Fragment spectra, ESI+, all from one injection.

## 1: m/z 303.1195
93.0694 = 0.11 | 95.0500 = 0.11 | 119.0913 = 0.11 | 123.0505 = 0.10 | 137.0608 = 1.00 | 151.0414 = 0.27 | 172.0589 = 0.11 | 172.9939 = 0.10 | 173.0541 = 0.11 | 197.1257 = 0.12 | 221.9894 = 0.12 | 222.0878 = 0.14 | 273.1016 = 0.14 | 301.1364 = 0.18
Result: Low-mass fragments fit 95.0500 C6H7O+, 93.0694 C7H9+. It comes off at 2.4 min.

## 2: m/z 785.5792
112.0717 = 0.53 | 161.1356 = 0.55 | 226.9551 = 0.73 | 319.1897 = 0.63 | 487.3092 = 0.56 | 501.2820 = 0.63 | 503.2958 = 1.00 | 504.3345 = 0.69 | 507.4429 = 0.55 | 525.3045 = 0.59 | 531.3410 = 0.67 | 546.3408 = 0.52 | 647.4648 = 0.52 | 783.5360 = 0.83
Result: Best ion formula, uncertain: C43H82N2O8P+. It comes off at 8.5 min.

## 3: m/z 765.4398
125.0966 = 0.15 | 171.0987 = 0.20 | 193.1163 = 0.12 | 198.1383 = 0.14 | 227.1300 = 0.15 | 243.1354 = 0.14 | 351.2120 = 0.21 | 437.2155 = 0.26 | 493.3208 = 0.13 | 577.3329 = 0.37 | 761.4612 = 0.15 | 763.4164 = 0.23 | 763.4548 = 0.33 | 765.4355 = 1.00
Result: Low-mass fragments fit 125.0966 C8H13O+. It comes off at 5.6 min.

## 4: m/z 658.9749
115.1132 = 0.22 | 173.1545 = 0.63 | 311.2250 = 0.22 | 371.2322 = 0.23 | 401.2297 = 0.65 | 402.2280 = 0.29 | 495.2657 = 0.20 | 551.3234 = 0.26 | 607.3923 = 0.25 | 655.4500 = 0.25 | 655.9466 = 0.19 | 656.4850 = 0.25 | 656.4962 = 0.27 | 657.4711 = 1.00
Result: Low-mass fragments fit 173.1545 C10H21O2+. It comes off at 8.6 min.

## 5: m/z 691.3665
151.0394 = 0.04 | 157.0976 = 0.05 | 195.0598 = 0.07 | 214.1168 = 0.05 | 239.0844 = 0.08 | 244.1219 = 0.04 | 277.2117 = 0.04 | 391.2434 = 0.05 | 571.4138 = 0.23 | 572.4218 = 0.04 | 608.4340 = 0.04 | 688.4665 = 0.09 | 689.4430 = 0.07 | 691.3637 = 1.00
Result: Not annotated. It comes off at 7.0 min.

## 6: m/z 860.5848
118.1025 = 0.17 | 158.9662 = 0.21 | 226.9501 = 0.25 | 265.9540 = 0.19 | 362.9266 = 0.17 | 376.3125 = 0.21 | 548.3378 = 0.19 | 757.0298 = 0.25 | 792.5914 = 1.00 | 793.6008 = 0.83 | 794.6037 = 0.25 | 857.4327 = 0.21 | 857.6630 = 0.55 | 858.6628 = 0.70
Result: Unknown. It comes off at 9.4 min.

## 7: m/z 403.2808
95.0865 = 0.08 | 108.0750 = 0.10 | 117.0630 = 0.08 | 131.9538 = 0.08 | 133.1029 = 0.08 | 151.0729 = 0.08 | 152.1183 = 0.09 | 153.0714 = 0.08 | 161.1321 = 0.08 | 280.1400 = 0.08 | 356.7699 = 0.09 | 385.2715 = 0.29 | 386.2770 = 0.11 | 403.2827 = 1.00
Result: Losses from the precursor: H2O to 385.2715. Low-mass fragments fit 161.1321 C12H17+, 95.0865 C7H11+. It comes off at 6.0 min.

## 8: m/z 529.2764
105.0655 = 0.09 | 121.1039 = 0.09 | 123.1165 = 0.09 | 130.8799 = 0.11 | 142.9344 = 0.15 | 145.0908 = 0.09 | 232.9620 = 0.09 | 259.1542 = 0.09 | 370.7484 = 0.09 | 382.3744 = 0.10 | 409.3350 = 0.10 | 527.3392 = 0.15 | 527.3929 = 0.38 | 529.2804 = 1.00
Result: Low-mass fragments fit 123.1165 C9H15+, 105.0655 C3H9N2O2+. It comes off at 7.4 min.

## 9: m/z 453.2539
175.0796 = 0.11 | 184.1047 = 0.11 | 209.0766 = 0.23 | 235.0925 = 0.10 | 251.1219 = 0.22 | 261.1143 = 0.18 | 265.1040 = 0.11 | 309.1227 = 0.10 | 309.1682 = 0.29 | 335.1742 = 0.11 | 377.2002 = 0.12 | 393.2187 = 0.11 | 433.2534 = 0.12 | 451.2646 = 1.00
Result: Not annotated. It comes off at 4.2 min.

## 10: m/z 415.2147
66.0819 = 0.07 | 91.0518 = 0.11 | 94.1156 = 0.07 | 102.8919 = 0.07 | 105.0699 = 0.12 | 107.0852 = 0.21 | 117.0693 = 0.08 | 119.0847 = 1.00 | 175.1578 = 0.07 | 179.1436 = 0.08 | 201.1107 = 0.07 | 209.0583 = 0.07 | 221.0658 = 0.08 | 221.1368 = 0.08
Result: Low-mass fragments fit 119.0847 C9H11+, 117.0693 C9H9+, 107.0852 C8H11+, 105.0699 C8H9+. It comes off at 5.1 min.

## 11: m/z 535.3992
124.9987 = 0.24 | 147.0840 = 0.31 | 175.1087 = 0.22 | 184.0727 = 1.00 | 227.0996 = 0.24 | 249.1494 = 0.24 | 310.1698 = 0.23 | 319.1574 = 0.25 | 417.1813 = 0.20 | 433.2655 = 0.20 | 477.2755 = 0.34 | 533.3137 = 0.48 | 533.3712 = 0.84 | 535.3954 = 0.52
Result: Not annotated. It comes off at 4.7 min.

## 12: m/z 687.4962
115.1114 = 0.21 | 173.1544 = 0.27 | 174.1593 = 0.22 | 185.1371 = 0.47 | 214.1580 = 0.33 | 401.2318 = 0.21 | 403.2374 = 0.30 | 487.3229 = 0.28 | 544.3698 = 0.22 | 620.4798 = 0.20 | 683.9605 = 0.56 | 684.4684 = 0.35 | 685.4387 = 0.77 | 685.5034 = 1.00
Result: Low-mass fragments fit 174.1593 C8H20N3O+, 173.1544 C10H21O2+. It comes off at 8.8 min.

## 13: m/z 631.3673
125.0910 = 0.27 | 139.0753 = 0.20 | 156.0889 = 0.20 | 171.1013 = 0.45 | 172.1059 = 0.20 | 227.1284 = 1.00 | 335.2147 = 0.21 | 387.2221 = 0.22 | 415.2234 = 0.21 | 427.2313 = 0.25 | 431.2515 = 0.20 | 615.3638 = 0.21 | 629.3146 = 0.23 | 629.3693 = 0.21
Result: Not annotated. It comes off at 4.9 min.

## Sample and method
Study organism: Homo sapiens
Instrument: maXis
Study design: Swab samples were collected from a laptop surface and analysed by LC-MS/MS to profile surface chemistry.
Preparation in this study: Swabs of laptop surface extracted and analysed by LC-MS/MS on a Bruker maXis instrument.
Material: laptop surface swab
Setting: laptop surface
Study: laptop v3
Accession: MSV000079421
